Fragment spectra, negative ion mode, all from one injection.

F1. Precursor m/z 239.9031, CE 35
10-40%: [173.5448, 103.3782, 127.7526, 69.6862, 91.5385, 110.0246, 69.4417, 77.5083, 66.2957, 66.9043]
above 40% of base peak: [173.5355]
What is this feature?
Reads as inorganic or metal-containing ion. A better scan would help confirm this. Confidence 0.78. tR 3.6 min.

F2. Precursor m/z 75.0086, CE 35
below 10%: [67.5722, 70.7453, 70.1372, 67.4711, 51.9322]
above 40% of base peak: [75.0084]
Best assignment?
Composition C2H3O3-; not identified further. A better scan would help confirm this. tR 3.6 min.

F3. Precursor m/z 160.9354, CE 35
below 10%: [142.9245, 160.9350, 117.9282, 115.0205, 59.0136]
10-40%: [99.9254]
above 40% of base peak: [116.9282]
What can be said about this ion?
Reads as inorganic or metal-containing ion. Confidence 0.80. tR 3.6 min.

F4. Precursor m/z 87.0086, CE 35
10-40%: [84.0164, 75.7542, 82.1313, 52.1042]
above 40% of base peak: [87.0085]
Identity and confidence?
Composition C3H3O3-; not identified further. May be an in-source fragment. Some main peaks are unassigned, so the spectrum may be mixed. tR 3.6 min.

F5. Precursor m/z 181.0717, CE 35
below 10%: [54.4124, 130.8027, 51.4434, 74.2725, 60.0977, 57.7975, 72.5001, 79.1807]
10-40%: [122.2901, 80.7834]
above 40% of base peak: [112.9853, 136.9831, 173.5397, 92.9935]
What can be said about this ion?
Best ion formula, uncertain: C6H13O6-. Some main peaks are unassigned, so the spectrum may be mixed. tR 3.6 min.

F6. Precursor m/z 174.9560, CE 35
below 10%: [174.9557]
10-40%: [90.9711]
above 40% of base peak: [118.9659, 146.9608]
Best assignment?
Probably not a sample metabolite as such: calcium adduct ion, CaC3H3O6-. Confidence 0.89. tR 3.6 min.

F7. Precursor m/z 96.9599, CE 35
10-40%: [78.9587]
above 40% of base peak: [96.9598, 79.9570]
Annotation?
Composition HO4S-; not identified further. May be an in-source fragment. Confidence 0.94. tR 3.6 min.

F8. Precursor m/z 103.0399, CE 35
10-40%: [57.0342 [C3H5O- (CH2O2 lost)], 86.7002, 103.0397 [C4H7O3- (precursor)], 55.5472, 64.3889]
above 40% of base peak: [59.0136 [C2H3O2- (C2H4O lost)]]
Identity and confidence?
Composition C4H7O3-; not identified further. Confidence 1.00. tR 3.6 min.

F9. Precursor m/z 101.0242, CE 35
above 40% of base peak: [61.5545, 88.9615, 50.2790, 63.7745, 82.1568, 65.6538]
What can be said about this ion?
Composition C4H5O3-; not identified further. A better scan would help confirm this. Some main peaks are unassigned, so the spectrum may be mixed. The spectrum may be mixed. tR 3.7 min.

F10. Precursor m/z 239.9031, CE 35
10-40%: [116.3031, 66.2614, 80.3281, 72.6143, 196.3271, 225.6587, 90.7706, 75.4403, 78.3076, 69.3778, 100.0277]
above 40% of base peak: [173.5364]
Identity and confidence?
Reads as inorganic or metal-containing ion. A better scan would help confirm this. Confidence 0.78. tR 3.7 min.

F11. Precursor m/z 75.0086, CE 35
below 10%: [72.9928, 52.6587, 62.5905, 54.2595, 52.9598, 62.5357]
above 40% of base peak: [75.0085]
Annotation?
Composition C2H3O3-; not identified further. A better scan would help confirm this. tR 3.7 min.

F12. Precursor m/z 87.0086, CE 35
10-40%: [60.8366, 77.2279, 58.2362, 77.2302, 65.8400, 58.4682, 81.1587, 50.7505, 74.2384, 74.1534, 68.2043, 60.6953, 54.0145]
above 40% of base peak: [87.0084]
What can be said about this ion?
Composition C3H3O3-; not identified further. May be an in-source fragment. Some main peaks are unassigned, so the spectrum may be mixed. tR 3.7 min.

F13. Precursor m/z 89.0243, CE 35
below 10%: [71.0136 [C3H3O2- (H2O lost)], 87.0085]
above 40% of base peak: [89.0241 [C3H5O3- (precursor)]]
What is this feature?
C3H5O3-; most likely C3H6O3 as [M-H]-. No structure assigned. Confidence 0.97. tR 3.7 min.
Candidates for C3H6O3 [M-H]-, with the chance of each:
Lactic acid, CC(O)C(=O)O: 49%
Dihydroxyacetone, O=C(CO)CO: 8%
none of these: 43%

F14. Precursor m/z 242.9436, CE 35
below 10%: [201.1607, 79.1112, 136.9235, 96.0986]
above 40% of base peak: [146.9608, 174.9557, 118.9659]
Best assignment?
Reads as inorganic or metal-containing ion. A better scan would help confirm this. Confidence 0.78. tR 3.7 min.

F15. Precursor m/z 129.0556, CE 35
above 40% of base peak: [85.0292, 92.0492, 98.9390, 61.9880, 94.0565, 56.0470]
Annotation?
Best ion formula, uncertain: C6H9O3-. A better scan would help confirm this. tR 3.7 min.

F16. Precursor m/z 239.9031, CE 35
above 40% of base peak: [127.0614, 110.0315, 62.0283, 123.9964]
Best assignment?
Reads as inorganic or metal-containing ion. A better scan would help confirm this. Confidence 0.78. tR 3.8 min.

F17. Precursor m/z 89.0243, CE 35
below 10%: [71.0135 [C3H3O2- (H2O lost)], 87.0085]
above 40% of base peak: [89.0241 [C3H5O3- (precursor)]]
Annotation?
C3H5O3-; most likely C3H6O3 as [M-H]-. No structure assigned. Confidence 0.97. tR 3.8 min.
Candidates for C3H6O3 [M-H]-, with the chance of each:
Lactic acid, CC(O)C(=O)O: 49%
Dihydroxyacetone, O=C(CO)CO: 8%
none of these: 43%

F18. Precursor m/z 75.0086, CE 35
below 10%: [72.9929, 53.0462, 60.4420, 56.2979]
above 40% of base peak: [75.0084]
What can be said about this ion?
Composition C2H3O3-; not identified further. A better scan would help confirm this. tR 3.8 min.

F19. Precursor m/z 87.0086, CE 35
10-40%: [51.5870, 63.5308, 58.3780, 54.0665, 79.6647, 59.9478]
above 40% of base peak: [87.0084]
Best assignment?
Composition C3H3O3-; not identified further. May be an in-source fragment. Some main peaks are unassigned, so the spectrum may be mixed. tR 3.8 min.

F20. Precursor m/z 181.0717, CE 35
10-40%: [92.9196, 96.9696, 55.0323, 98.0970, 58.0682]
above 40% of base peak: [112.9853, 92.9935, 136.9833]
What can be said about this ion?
Best ion formula, uncertain: C6H13O6-. Some main peaks are unassigned, so the spectrum may be mixed. tR 3.8 min.

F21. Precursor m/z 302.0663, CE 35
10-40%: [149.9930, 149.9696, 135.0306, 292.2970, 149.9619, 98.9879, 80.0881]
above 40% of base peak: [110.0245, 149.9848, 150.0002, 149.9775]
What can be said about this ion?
Best ion formula, uncertain: C10H13ClN5O4-. Another ion of the same compound would help confirm this. tR 3.8 min.

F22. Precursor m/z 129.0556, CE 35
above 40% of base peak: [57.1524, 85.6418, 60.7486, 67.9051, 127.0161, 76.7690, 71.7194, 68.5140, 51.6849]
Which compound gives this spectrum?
Best ion formula, uncertain: C6H9O3-. A better scan would help confirm this. Some main peaks are unassigned, so the spectrum may be mixed. tR 3.8 min.

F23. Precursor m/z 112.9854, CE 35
below 10%: [69.0343, 88.4396, 101.4195, 53.4961, 94.4130, 88.9760, 77.8392, 52.5991, 87.6570, 57.1158, 64.8574, 60.6618, 75.1532]
above 40% of base peak: [68.9954 [CF3- (CO2 lost)]]
Identity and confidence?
Likely Trifluoroacetic acid, O=C(O)C(F)(F)F (C2HF3O2, [M-H]-). Class: Carboxylic acids and derivatives. Confidence 0.81. tR 3.8 min.
Candidates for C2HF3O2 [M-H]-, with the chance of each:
Trifluoroacetic acid, O=C(O)C(F)(F)F: 81%
none of these: 19%

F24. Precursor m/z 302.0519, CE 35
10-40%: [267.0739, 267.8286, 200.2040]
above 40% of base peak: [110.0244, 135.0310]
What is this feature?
Best ion formula, uncertain: C11H12NO9-. A better scan would help confirm this. The spectrum may be mixed. tR 3.9 min.

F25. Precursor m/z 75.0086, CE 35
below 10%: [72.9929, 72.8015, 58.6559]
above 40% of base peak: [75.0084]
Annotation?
Composition C2H3O3-; not identified further. A better scan would help confirm this. tR 3.9 min.

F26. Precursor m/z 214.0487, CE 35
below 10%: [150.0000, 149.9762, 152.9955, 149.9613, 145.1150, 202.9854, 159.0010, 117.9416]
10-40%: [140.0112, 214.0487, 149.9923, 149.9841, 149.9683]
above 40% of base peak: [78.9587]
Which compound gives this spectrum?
Tentative formulas, best first: C5H13NO6P- (score 0.78, explains 32%). If right, neutral C5H14NO6P, [M-H]-. If C5H13NO6P-: peaks explained: 152.9955 C3H6O5P-, 140.0112 C2H7NO4P-, 78.9587 O3P-. tR 3.9 min.

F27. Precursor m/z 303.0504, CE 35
below 10%: [145.9305, 101.9405]
above 40% of base peak: [135.0309 [C5H3N4O-], 267.0733 [C10H11N4O5- (HCl lost)]]
Which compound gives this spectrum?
Likely Inosine, O=c1nc[nH]c2c1ncn2C1OC(CO)C(O)C1O (C10H12N4O5, [M+Cl]-). Confidence 0.78. tR 3.9 min.
Candidates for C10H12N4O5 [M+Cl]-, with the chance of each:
Inosine, O=c1nc[nH]c2c1ncn2C1OC(CO)C(O)C1O: 78%
none of these: 22%

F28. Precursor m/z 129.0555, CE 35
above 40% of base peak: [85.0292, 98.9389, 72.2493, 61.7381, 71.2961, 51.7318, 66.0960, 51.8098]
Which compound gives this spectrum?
Best ion formula, uncertain: C6H9O3-. Some main peaks are unassigned, so the spectrum may be mixed. tR 3.9 min.

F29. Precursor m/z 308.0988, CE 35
below 10%: [170.0456 [C7H8NO4-], 81.9506, 70.0002]
10-40%: [98.0608 [C5H8NO-]]
above 40% of base peak: [87.0084 [C3H3O3-]]
What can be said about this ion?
[M-H]- of C11H19NO9; best candidate, uncertain: N-acetylneuraminate, CC(=O)NC1C(O)CC(O)(C(=O)O)OC1C(O)C(O)CO. Class: Organooxygen compounds. Confidence 0.53. tR 3.9 min.
Candidates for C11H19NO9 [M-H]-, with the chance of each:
N-acetylneuraminate, CC(=O)NC1C(O)CC(O)(C(=O)O)OC1C(O)C(O)CO: 53%
Aceneuramic acid, CC(=O)NC(C(O)CC(=O)C(=O)O)C(O)C(O)C(O)CO: 8%
none of these: 39%

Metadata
Organism or sample type: Homo sapiens
Instrument: Thermo Fusion Tribrid Orbitrap
Study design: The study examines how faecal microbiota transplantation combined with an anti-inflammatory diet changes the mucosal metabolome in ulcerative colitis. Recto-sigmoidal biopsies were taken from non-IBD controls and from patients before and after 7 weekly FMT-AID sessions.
Run details: clinical group: non-IBD control; material: colon biopsy; treatment: none (non-IBD control); sample source: Biopsy; factor: Control
Data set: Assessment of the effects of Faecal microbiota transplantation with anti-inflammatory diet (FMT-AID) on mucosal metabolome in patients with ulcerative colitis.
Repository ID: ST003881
